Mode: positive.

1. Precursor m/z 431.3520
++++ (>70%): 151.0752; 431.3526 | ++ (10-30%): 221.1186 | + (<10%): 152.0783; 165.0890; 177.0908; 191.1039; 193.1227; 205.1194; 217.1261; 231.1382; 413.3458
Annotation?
The ion is C28H47O3+. A better scan would help confirm this. Retention time: 6.8 min.
Fragment ions: 431.3526 = C28H47O3+ precursor; 231.1382 = C15H19O2+; 193.1227 = C12H17O2+; 177.0908 = C11H13O2+; 151.0752 = C9H11O2+

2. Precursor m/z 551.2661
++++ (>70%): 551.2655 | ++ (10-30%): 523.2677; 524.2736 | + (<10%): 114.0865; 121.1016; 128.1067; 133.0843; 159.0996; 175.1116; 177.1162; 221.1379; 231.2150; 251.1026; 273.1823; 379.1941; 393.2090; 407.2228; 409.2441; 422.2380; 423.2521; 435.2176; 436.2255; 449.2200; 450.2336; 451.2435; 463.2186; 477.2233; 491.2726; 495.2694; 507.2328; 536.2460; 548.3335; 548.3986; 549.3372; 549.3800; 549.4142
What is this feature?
Low-mass fragments fit 128.1067 C7H14NO+, 121.1016 C9H13+. Retention time: 6.8 min.

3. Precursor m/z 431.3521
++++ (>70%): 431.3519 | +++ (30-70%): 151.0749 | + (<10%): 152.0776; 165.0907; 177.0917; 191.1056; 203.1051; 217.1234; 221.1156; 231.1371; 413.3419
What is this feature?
Ion C28H47O3+, likely [M+H]+ of C28H46O3; structure open. Retention time: 6.8 min.
Fragment ions: 431.3519 = C28H47O3+ precursor; 413.3419 = C28H45O2+ (H2O lost); 231.1371 = C15H19O2+; 191.1056 = C12H15O2+; 165.0907 = C10H13O2+; 151.0749 = C9H11O2+
Possible structures for C28H46O3 [M+H]+ (probability): Cc1c(O)cc2c(c1C)OC(C)(C(=O)CCC(C)CCCC(C)CCCC(C)C)CC2 (in silico), p=0.08; Cc1c(O)cc2c(c1C)OC(C)(CCCC(C)CCCC(C)CCCC(C)C)CC2=O, p=0.04; not listed, p=0.88

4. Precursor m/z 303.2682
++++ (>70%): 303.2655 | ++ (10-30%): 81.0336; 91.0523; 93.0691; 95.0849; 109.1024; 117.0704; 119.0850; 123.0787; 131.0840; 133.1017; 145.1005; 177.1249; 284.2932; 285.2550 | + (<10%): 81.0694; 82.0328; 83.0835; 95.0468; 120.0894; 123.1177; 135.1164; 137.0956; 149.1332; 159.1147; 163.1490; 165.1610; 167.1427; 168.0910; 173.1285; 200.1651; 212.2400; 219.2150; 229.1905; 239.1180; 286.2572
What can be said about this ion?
Low-mass fragments fit 167.1427 C11H19O+, 145.1005 C11H13+, 137.0956 C9H13O+, 135.1164 C10H15+, 119.0850 C9H11+, 117.0704 C9H9+, 95.0849 C7H11+, 93.0691 C7H9+, 81.0694 C6H9+, 81.0336 C5H5O+. Retention time: 6.8 min.

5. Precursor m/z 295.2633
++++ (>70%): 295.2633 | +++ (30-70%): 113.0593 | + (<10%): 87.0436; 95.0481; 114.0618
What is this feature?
Ion C19H35O2+, likely [M+H]+ of C19H34O2; structure open. Retention time: 6.9 min.
Fragment ions: 295.2633 = C19H35O2+ precursor; 113.0593 = C6H9O2+; 95.0481 = C6H7O+; 87.0436 = C4H7O2+
Possible structures for C19H34O2 [M+H]+ (probability): tridecyl (2E,4E)-hexa-2,4-dienoate, CC=CC=CC(=O)OCCCCCCCCCCCCC, p=0.17; not listed, p=0.83

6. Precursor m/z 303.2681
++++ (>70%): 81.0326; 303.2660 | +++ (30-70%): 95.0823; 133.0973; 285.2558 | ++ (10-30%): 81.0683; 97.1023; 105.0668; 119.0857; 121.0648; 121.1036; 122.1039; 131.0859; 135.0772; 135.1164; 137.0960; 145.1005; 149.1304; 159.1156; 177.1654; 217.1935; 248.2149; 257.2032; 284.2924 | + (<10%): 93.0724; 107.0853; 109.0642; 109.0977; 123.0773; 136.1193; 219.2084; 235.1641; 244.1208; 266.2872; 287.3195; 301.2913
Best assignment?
The ion is C21H35O+. Retention time: 6.9 min.

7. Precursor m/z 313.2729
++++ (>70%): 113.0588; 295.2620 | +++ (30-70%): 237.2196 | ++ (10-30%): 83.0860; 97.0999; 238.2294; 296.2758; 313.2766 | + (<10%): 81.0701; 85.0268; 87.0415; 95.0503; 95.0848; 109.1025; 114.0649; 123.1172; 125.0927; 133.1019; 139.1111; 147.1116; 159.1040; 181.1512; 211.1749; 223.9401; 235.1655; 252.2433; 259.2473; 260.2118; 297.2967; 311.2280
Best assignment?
Ion C19H37O3+, likely [M+H]+ of C19H36O3; structure open. Retention time: 6.9 min.
Fragment ions: 313.2766 = C19H37O3+ precursor; 295.2620 = C19H35O2+ (H2O lost); 139.1111 = C9H15O+; 133.1019 = C10H13+; 123.1172 = C9H15+; 113.0588 = C6H9O2+; 95.0848 = C7H11+; 83.0860 = C6H11+; 81.0701 = C6H9+
Possible structures for C19H36O3 [M+H]+ (probability): 10-oxo-nonadecanoic acid, CCCCCCCCCC(=O)CCCCCCCCC(=O)O, p=0.14; 18-Oxononadecanoic acid, CC(=O)CCCCCCCCCCCCCCCCC(=O)O, p=0.10; 4-hydroxy-5-tetradecyloxan-2-one, CCCCCCCCCCCCCCC1COC(=O)CC1O, p=0.04; not listed, p=0.72

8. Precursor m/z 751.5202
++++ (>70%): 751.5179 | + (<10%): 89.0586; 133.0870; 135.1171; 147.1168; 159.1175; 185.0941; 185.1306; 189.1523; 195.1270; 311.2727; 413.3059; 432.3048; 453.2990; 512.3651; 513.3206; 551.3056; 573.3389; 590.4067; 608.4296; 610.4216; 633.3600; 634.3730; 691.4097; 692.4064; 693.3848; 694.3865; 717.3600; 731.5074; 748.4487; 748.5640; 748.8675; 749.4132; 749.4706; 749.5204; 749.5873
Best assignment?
Tentative composition C37H76NaO13+. This ion alone may not settle the call. Retention time: 6.9 min.

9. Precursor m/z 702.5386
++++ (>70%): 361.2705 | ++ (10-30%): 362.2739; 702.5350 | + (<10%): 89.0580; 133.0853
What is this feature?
Tentative composition C35H76NO12+. A better scan would help confirm this. Retention time: 6.9 min.

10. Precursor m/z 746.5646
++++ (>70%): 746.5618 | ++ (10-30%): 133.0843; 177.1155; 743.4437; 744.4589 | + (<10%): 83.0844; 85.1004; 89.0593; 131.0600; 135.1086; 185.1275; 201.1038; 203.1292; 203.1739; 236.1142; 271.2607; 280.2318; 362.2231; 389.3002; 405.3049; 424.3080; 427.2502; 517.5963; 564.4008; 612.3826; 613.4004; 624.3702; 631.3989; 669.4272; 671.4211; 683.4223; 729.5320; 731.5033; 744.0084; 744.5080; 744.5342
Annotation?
The ion is C37H80NO13+. A better scan would help confirm this. Retention time: 6.9 min.

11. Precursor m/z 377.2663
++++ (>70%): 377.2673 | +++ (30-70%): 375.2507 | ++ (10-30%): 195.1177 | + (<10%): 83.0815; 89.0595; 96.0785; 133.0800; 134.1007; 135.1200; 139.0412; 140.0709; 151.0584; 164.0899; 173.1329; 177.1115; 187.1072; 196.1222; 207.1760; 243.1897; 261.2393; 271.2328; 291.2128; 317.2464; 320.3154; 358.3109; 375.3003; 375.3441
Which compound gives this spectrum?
The ion is C21H38NaO4+. This ion alone may not settle the call. Retention time: 6.9 min.

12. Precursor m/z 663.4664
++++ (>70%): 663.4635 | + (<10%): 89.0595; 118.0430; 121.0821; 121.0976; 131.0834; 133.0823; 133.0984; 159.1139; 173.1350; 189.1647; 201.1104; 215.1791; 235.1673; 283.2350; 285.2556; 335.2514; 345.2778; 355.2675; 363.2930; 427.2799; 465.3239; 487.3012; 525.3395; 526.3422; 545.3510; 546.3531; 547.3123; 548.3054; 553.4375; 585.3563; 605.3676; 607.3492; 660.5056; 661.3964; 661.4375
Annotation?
Tentative composition C33H68NaO11+. This ion alone may not settle the call. Retention time: 6.9 min.

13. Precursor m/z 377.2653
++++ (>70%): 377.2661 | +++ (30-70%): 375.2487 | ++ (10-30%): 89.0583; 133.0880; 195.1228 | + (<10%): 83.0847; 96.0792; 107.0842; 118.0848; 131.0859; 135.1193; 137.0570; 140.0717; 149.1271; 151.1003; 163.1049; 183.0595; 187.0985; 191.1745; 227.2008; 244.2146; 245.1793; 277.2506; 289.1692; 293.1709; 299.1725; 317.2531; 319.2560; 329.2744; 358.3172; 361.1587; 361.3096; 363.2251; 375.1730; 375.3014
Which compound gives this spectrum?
Tentative composition C21H38NaO4+. Retention time: 6.9 min.

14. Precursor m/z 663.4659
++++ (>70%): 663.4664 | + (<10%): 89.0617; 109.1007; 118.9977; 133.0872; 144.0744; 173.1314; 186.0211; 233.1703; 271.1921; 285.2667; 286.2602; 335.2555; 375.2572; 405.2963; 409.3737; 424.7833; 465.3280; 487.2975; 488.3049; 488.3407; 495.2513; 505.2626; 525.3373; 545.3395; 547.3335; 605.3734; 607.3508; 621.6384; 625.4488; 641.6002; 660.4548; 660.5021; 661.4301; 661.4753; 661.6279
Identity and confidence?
Tentative composition C33H68NaO11+. This ion alone may not settle the call. Retention time: 7.0 min.

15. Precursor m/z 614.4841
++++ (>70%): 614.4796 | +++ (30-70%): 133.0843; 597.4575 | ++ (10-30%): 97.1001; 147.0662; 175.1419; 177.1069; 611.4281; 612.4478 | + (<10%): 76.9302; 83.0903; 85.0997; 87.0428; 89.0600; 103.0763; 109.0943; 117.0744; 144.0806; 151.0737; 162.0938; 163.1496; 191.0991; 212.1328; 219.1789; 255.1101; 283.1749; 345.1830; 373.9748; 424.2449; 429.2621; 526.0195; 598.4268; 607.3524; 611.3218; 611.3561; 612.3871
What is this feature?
Tentative composition C31H68NO10+. Retention time: 7.0 min.

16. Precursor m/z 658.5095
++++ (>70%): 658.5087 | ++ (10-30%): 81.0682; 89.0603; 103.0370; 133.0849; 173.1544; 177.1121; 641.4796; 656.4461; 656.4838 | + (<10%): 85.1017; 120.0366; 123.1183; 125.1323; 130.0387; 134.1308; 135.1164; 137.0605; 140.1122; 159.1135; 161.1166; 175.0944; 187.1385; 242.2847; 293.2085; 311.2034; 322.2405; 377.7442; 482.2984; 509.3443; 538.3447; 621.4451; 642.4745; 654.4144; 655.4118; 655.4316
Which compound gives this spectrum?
Tentative composition C33H72NO11+. Retention time: 7.0 min.

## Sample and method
Organism: Homo sapiens
Instrument: maXis impact HD
Preparation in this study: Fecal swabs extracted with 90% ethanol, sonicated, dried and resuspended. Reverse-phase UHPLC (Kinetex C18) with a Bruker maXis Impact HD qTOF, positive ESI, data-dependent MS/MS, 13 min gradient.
Material: stool (fecal swab)
Method: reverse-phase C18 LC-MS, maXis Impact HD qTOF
Extract: 90% ethanol-water
Dataset: American Gut Phase 1 - Metabolomics
